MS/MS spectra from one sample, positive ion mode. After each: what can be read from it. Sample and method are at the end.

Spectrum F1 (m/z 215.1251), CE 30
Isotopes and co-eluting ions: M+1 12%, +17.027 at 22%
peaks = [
    (99.0419,0.17,"C3H8NaO2+"),
    (161.9258,0.06),
    (195.1553,0.07),
    (215.1249,1.00,"precursor")
]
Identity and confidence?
Best ion formula, uncertain: C9H20NaO4+. It comes off at 541 s.

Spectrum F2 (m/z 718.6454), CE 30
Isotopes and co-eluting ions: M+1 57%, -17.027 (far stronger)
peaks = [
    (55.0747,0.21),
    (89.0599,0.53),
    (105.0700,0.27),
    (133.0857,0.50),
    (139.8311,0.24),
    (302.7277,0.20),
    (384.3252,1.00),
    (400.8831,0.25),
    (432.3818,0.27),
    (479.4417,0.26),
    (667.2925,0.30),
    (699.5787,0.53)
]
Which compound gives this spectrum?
Fragments with one fitting formula: 133.0857 C6H13O3+, 105.0700 C8H9+, 89.0599 C4H9O2+. Possible markers: 133.0857 (polyethylene glycol unit), 89.0599 (polyethylene glycol unit). Formula: undetermined. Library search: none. It comes off at 541 s.

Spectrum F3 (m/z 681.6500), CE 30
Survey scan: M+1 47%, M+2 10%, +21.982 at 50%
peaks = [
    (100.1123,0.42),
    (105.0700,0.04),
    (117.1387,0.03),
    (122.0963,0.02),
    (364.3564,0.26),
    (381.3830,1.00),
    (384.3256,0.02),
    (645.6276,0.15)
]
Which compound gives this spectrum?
Composition C42H85N2O4+; not identified further. It comes off at 542 s.

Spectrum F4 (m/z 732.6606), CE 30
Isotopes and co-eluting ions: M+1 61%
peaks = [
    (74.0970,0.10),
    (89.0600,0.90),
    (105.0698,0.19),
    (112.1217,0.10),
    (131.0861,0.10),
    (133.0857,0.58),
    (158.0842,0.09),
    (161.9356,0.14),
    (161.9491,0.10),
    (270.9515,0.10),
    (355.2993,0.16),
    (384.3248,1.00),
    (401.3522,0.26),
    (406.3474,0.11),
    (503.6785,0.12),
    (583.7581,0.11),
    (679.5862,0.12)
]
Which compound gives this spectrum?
Fragments with one fitting formula: 133.0857 C6H13O3+, 131.0861 C10H11+, 105.0698 C8H9+, 89.0600 C4H9O2+, 74.0970 C4H12N+. Possible markers: 133.0857 (polyethylene glycol unit), 89.0600 (polyethylene glycol unit). Formula: undetermined. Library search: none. It comes off at 542 s.

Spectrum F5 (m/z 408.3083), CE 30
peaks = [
    (81.0190,0.23,"CH5O4+"),
    (89.0600,1.00),
    (94.0266,0.17,"C3H5NNaO+"),
    (107.0704,0.17,"C4H11O3+"),
    (133.0856,0.58),
    (195.1225,0.57),
    (206.1502,0.13),
    (220.1697,0.16,"C14H22NO+"),
    (250.1777,0.20,"C13H25NNaO2+"),
    (321.6762,0.17)
]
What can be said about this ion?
Best ion formula, uncertain: C22H43NNaO4+. The spectrum may be mixed. It comes off at 542 s.

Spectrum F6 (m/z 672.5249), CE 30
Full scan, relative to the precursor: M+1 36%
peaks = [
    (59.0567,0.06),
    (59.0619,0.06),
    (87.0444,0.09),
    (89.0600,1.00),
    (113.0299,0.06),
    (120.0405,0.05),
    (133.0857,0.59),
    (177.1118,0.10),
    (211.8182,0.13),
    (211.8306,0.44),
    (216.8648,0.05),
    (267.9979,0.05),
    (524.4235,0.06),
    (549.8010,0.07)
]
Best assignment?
Fragments with one fitting formula: 133.0857 C6H13O3+, 89.0600 C4H9O2+, 87.0444 C4H7O2+. Possible markers: 133.0857 (polyethylene glycol unit), 89.0600 (polyethylene glycol unit). Formula: undetermined. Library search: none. It comes off at 542 s.

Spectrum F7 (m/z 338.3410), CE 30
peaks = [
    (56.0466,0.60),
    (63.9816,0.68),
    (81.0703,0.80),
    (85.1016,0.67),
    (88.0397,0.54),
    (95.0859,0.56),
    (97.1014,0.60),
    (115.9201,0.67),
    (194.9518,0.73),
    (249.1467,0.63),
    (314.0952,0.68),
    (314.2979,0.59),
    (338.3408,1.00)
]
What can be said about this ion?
Best ion formula, uncertain: C22H44NO+. This spectrum alone may not be enough to confirm it. The spectrum may be mixed. It comes off at 542 s.

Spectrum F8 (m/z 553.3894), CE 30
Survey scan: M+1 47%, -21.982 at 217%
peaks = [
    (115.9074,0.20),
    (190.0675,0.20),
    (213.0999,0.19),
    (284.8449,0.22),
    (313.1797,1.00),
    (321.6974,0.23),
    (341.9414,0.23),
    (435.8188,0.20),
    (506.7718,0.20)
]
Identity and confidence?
Composition C30H58NaO5S+; not identified further. Another ion of the same compound would help confirm this. Much of the strong signal is not assigned to this ion. It comes off at 543 s.

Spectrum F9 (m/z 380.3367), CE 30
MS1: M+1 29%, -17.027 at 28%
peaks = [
    (52.0541,0.26),
    (53.0641,0.20),
    (89.0601,1.00),
    (133.0860,0.58),
    (195.1224,0.62,"C8H19O5+"),
    (216.0869,0.24)
]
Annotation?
Likely 3,6,9,12-Tetraoxatetracosan-1-ol, CCCCCCCCCCCCOCCOCCOCCOCCO or a close isomer (C20H42O5, [M+NH4]+). It comes off at 543 s.
Structure candidates for C20H42O5 [M+NH4]+, most likely first: 3,6,9,12-Tetraoxatetracosan-1-ol, CCCCCCCCCCCCOCCOCCOCCOCCO 33%; 2-[2-[2-(2-dodecan-2-yloxyethoxy)ethoxy]ethoxy]ethanol, CCCCCCCCCCC(C)OCCOCCOCCOCCO 9%; 2-[2-[2-(2-dodecan-3-yloxyethoxy)ethoxy]ethoxy]ethanol, CCCCCCCCCC(CC)OCCOCCOCCOCCO 6%; none of these 52%

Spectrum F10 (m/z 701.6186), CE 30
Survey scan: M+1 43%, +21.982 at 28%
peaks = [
    (105.0700,0.13,"C8H9+"),
    (117.0699,0.07,"C9H9+"),
    (122.0962,0.04,"C8H12N+"),
    (131.0853,0.12,"C10H11+"),
    (145.1008,0.05,"C11H13+"),
    (173.1320,0.02),
    (187.1478,0.03),
    (201.1629,0.03),
    (213.0222,0.02),
    (215.1794,0.02),
    (355.2988,0.15,"C25H39O+"),
    (358.3091,0.02),
    (367.2982,0.05),
    (384.3249,1.00),
    (401.3516,0.19)
]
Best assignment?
Best ion formula, uncertain: C44H81N2O4+. It comes off at 543 s.
Structure candidates for C44H80N2O4 [M+H]+, most likely first: CCCCCCC(O)CCCCCCCCCCC(=O)NCc1cccc(CNC(=O)CCCCCCCCCCC(O)CCCCCC)c1 33%; none of these 67%

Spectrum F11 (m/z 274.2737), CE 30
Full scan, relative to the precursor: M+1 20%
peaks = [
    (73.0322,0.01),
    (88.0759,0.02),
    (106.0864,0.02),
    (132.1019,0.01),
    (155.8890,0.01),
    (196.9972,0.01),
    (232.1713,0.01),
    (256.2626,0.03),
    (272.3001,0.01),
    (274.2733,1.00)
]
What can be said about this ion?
Composition C16H36NO2+; not identified further. It comes off at 543 s.

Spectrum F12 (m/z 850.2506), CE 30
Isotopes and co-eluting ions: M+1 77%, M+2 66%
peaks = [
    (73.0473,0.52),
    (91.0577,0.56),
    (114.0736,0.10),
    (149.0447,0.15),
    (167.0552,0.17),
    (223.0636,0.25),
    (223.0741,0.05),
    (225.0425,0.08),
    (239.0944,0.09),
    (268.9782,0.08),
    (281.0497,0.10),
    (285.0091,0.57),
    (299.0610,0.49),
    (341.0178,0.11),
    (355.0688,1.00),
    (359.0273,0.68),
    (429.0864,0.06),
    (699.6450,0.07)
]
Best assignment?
Likely siloxane background ion. It comes off at 544 s.

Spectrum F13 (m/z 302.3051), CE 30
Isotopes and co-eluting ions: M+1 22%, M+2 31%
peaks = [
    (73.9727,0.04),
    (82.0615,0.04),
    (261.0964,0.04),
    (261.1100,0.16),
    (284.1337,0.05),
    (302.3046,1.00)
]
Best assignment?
Best ion formula, uncertain: C18H40NO2+. It comes off at 544 s.

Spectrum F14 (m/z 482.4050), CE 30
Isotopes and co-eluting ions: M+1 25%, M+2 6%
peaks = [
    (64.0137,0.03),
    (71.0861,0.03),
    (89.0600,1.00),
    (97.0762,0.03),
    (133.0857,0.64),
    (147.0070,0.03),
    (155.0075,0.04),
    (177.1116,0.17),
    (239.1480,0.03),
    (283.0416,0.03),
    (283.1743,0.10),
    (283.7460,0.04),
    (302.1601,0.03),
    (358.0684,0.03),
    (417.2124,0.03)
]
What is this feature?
C25H56NO7+; most likely C25H52O7 as [M+NH4]+. No structure assigned. It comes off at 545 s.
Structure candidates for C25H52O7 [M+NH4]+, most likely first: CCCCCCCCCCCCCOCCOCCOCCOCCOCCOCCO 27%; CCCCCCCCCCCC(C)OCCOCCOCCOCCOCCOCCO (in silico) 8%; none of these 65%

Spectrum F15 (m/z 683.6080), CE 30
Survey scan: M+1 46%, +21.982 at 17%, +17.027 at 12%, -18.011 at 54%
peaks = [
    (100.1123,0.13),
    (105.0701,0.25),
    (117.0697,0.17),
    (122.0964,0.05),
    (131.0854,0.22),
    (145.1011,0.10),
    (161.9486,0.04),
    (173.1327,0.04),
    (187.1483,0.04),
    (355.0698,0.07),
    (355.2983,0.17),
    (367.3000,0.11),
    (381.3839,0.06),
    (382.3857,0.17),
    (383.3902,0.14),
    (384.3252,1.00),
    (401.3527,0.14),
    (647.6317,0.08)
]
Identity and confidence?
Fragments with one fitting formula: 145.1011 C11H13+, 131.0854 C10H11+, 122.0964 C8H12N+, 117.0697 C9H9+, 105.0701 C8H9+, 100.1123 C6H14N+. Formula: undetermined. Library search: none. It comes off at 545 s.

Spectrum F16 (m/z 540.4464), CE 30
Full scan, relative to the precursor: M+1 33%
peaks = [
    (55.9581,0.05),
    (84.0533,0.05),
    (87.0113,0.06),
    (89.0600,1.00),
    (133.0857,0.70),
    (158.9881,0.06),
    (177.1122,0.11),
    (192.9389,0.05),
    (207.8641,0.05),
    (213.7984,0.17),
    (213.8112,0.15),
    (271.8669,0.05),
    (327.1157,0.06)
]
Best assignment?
Best ion formula, uncertain: C28H62NO8+. This spectrum alone may not be enough to confirm it. It comes off at 545 s.
Structure candidates for C28H58O8 [M+NH4]+, most likely first: Poly THF n7, OCCCCOCCCCOCCCCOCCCCOCCCCOCCCCOCCCCO 16%; none of these 84%

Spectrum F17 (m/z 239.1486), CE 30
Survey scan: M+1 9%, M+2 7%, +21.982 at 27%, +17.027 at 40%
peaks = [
    (59.0498,0.29,"C3H7O+"),
    (89.0601,1.00,"C4H9O2+"),
    (105.0336,0.36,"C7H5O+"),
    (133.0857,0.30,"C6H13O3+"),
    (161.9406,0.09),
    (163.0747,0.45),
    (167.0966,0.07)
]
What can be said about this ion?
Tentatively pentaethylene glycol, OCCOCCOCCOCCOCCO or a related isomer (C10H22O6, [M+H]+). It comes off at 545 s.
Structure candidates for C10H22O6 [M+H]+, most likely first: pentaethylene glycol, OCCOCCOCCOCCOCCO 26%; none of these 74%

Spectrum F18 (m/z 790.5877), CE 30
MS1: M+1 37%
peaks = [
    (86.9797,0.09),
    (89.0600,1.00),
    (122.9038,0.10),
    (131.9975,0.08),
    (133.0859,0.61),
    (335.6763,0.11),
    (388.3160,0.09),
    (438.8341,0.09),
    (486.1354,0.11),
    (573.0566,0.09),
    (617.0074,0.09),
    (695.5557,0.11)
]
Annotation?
Fragments with one fitting formula: 133.0859 C6H13O3+, 89.0600 C4H9O2+. Possible markers: 133.0859 (polyethylene glycol unit), 89.0600 (polyethylene glycol unit). Formula: undetermined. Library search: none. It comes off at 545 s.

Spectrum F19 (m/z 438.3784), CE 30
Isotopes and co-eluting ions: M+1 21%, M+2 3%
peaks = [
    (50.9329,0.07),
    (89.0600,1.00),
    (133.0857,0.96),
    (151.0961,0.07,"C6H15O4+"),
    (156.8178,0.07),
    (177.1115,0.12),
    (195.1218,0.08),
    (223.1654,0.08),
    (232.0880,0.06),
    (239.1480,0.37),
    (293.7037,0.09),
    (358.4139,0.08)
]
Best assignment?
C23H52NO6+; most likely C23H48O6 as [M+NH4]+. No structure assigned. It comes off at 546 s.
Structure candidates for C23H48O6 [M+NH4]+, most likely first: 2-[2-[2-[2-(2-tridecoxyethoxy)ethoxy]ethoxy]ethoxy]ethanol, CCCCCCCCCCCCCOCCOCCOCCOCCOCCO 13%; CCCCCCCCCCCC(C)OCCOCCOCCOCCOCCO (in silico) 8%; CCCCCCCC(CCCCC)OCCOCCOCCOCCOCCO 3%; none of these 76%

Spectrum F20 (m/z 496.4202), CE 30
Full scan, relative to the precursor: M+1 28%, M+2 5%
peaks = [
    (57.0706,0.06,"C4H9+"),
    (59.8977,0.06),
    (89.0601,1.00),
    (96.8657,0.07),
    (133.0857,0.76),
    (146.9892,0.06),
    (177.1122,0.13),
    (195.1235,0.10,"C8H19O5+"),
    (339.9651,0.06),
    (360.9565,0.07)
]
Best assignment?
Tentatively 3,6,9,12,15,18-Hexaoxadotriacontan-1-ol, CCCCCCCCCCCCCCOCCOCCOCCOCCOCCOCCO or a related isomer (C26H54O7, [M+NH4]+). It comes off at 546 s.
Structure candidates for C26H54O7 [M+NH4]+, most likely first: 3,6,9,12,15,18-Hexaoxadotriacontan-1-ol, CCCCCCCCCCCCCCOCCOCCOCCOCCOCCOCCO 28%; none of these 72%

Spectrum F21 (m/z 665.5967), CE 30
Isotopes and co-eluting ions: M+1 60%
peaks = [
    (105.0700,0.67,"C8H9+"),
    (117.0699,0.43,"C9H9+"),
    (120.0807,0.07,"C8H10N+"),
    (122.0963,0.08,"C8H12N+"),
    (131.0854,0.49,"C10H11+"),
    (143.0853,0.07,"C11H11+"),
    (145.1009,0.20,"C11H13+"),
    (157.1009,0.08,"C12H13+"),
    (159.1165,0.10,"C12H15+"),
    (171.1161,0.08,"C13H15+"),
    (173.1323,0.08,"C13H17+"),
    (185.1331,0.06,"C14H17+"),
    (187.1474,0.06,"C14H19+"),
    (201.1633,0.06,"C15H21+"),
    (355.2987,0.25),
    (367.3003,0.08,"C26H39O+"),
    (372.9551,0.06),
    (384.3249,1.00)
]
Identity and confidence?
Best ion formula, uncertain: C44H77N2O2+. It comes off at 546 s.
Structure candidates for C44H76N2O2 [M+H]+, most likely first: CCCCCCCCC=CCCCCCCCC(=O)NCc1cccc(CNC(=O)CCCCCCCC=CCCCCCCCC)c1 8%; CCCCCCCCC=CCCCCCCCC(=O)NCc1ccc(CNC(=O)CCCCCCCC=CCCCCCCCC)cc1 5%; none of these 87%

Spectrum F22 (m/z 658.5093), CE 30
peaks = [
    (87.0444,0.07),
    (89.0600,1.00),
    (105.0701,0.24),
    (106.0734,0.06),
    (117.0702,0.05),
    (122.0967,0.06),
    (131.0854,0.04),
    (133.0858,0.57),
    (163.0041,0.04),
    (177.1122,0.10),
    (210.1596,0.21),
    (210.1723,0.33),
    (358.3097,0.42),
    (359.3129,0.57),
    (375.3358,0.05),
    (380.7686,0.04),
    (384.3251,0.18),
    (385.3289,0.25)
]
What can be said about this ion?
C33H72NO11+; most likely C33H68O11 as [M+NH4]+. No structure assigned. The spectrum may be mixed. It comes off at 546 s.

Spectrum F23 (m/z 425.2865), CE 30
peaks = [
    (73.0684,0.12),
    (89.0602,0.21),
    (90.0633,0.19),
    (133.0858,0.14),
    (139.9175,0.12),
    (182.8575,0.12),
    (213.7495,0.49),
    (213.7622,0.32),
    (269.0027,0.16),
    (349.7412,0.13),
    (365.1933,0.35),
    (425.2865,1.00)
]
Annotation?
Best ion formula, uncertain: C22H42NaO6+. Much of the strong signal is not assigned to this ion. The spectrum may be mixed. It comes off at 546 s.

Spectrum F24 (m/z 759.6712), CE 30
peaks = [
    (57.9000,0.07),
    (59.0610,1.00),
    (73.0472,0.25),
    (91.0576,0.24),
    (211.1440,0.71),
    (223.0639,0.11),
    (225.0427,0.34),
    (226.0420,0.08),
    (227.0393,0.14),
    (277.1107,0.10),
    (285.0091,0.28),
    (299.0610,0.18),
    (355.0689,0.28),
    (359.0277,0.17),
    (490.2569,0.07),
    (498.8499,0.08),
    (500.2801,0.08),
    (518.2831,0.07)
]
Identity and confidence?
Likely siloxane background ion. This scan alone may not settle the call. The spectrum may be mixed. It comes off at 547 s.

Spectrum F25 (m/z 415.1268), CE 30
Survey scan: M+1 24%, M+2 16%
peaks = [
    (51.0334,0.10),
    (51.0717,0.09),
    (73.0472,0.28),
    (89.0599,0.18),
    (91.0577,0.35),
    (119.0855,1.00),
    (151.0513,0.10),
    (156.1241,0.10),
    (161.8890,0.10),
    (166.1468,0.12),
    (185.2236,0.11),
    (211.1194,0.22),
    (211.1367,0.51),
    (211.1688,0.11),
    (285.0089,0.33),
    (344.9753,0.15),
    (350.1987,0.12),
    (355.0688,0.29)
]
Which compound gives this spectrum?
Likely siloxane background ion. It comes off at 547 s.

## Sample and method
Mass spectrometer: Thermo Q Exactive HF-X Orbitrap
This injection: run type: pooled QC; method: reversed phase C30, polarity switching; sec fraction: QC Pool; chromatography: Reversed phase; Thermo Accucore C30 (150 x 2.1 mm, 2.6 µm); material: Blood (plasma); sample source: Plasma VLDL Fraction
Data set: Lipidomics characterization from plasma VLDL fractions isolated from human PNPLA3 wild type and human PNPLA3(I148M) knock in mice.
